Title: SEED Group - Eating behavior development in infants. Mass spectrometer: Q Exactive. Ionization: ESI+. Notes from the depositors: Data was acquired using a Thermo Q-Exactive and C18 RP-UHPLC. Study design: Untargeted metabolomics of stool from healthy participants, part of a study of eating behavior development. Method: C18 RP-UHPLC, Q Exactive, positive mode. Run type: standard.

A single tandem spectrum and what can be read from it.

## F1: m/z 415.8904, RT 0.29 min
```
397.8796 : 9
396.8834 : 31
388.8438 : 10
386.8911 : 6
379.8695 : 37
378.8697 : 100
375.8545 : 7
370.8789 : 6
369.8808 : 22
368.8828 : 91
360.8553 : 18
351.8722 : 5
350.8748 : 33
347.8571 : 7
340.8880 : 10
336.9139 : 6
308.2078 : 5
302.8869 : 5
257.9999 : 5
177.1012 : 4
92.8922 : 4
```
Likely inorganic or metal-containing ion.
